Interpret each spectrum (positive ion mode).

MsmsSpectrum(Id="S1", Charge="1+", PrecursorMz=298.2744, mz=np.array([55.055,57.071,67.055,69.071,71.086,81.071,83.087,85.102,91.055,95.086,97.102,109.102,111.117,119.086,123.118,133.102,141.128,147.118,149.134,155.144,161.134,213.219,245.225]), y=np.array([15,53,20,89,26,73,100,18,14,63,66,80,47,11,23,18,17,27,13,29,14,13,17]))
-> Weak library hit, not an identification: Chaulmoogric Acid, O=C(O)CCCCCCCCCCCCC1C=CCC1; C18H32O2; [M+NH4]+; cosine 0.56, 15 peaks. Formula: undetermined. Fragments with one fitting formula: 141.128 C9H17O+, 123.118 C9H15+, 111.117 C8H15+, 109.102 C8H13+, 97.102 C7H13+, 95.086 C7H11+, 91.055 C7H7+, 85.102 C6H13+, 83.087 C6H11+, 81.071 C6H9+, 71.086 C5H11+, 69.071 C5H9+, 67.055 C5H7+, 57.071 C4H9+, 55.055 C4H7+. Observed at 12.1 min. Collision energy 30.

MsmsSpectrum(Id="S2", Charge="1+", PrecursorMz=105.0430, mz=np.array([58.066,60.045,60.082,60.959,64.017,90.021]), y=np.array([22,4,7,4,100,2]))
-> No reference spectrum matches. Formula: undetermined. Observed at 12.1 min. Collision energy 30.

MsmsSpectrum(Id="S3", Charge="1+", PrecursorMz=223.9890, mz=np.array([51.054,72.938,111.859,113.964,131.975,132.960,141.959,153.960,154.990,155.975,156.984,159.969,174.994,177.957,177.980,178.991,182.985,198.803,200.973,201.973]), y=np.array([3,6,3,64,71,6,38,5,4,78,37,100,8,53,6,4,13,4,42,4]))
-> Reads as inorganic or metal-containing ion. Observed at 12.2 min. Collision energy 30.

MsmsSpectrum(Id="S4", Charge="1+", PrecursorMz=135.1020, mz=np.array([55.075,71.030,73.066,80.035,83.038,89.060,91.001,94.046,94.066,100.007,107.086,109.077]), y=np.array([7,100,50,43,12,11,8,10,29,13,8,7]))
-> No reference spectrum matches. Formula: undetermined. Fragments with one fitting formula: 89.060 C4H9O2+, 73.066 C4H9O+. Observed at 12.2 min. Collision energy 30.

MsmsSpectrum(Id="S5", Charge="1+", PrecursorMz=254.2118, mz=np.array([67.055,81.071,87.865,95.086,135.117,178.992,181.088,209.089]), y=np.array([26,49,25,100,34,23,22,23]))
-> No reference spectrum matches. Formula: undetermined. Fragments with one fitting formula: 135.117 C10H15+, 95.086 C7H11+, 81.071 C6H9+, 67.055 C5H7+. Observed at 12.2 min. Collision energy 30.

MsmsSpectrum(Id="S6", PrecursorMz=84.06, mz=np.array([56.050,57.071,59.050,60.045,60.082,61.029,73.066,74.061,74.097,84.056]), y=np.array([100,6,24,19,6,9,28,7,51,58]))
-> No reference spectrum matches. Formula: undetermined. The spectrum may be mixed. Observed at 12.2 min. Collision energy 30.

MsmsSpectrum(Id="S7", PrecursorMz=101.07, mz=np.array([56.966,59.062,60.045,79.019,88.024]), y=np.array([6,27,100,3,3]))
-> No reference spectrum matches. Formula: undetermined. Fragments with one fitting formula: 60.045 C2H6NO+, 59.062 C2H7N2+. Observed at 12.2 min. Collision energy 30.

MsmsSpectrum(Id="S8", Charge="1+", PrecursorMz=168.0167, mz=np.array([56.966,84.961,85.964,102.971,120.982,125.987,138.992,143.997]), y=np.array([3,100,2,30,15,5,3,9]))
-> Reads as inorganic or metal-containing ion. Observed at 12.2 min. Collision energy 30.

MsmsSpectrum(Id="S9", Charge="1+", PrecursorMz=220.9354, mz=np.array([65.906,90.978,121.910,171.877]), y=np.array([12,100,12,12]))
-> Reads as inorganic or metal-containing ion. Observed at 12.2 min. Collision energy 30.

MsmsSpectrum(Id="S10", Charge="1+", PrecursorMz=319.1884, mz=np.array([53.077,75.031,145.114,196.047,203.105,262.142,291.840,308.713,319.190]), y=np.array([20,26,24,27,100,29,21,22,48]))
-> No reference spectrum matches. Formula: undetermined. Observed at 12.2 min. Collision energy 30.

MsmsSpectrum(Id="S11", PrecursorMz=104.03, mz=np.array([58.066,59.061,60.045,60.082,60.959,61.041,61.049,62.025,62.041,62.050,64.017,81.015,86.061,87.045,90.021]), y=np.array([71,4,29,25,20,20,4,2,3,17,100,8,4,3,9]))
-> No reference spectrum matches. Formula: undetermined. Observed at 12.3 min. Collision energy 30.

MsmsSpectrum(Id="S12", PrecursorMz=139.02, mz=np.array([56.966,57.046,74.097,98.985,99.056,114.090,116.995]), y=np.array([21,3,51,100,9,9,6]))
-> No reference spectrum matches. Formula: undetermined. Observed at 12.3 min. Collision energy 30.

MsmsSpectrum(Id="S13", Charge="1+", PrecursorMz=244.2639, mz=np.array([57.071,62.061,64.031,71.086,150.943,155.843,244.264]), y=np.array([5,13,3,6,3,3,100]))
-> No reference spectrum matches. Formula: undetermined. Fragments with one fitting formula: 71.086 C5H11+, 62.061 C2H8NO+, 57.071 C4H9+. Observed at 12.3 min. Collision energy 30.

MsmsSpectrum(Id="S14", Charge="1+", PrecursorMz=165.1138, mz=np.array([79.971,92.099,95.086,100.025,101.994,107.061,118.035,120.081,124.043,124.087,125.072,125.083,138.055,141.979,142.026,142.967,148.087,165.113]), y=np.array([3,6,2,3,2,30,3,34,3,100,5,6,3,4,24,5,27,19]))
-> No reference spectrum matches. Formula: undetermined. Fragments with one fitting formula: 148.087 C8H10N3+, 125.083 C5H9N4+, 120.081 C8H10N+, 107.061 C6H7N2+. Commonly read as 120.081 (phenylalanine immonium), though other structures fit. Observed at 12.3 min. Collision energy 30.

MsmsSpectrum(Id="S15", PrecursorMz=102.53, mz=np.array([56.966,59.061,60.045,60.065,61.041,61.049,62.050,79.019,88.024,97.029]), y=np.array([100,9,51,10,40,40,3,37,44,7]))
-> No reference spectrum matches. Formula: undetermined. The spectrum may be mixed. Observed at 12.4 min. Collision energy 30.

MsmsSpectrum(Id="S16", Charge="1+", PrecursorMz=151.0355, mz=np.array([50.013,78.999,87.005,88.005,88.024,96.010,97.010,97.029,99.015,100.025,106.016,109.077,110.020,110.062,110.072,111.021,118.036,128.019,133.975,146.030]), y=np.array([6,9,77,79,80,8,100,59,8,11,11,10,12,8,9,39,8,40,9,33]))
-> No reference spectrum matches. Formula: undetermined. The spectrum may be mixed. Observed at 12.4 min. Collision energy 30.

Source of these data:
Species: Zea mays
Acquired on: Thermo Q Exactive Orbitrap
Treatment: control temperature (normal day / normal night)
Method: positive mode
Time: 16 days after pollination
Material: Maize kernel
Sample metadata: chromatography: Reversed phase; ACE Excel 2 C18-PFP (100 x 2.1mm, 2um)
Data set: 2014 Biotron Experiment Metabolites
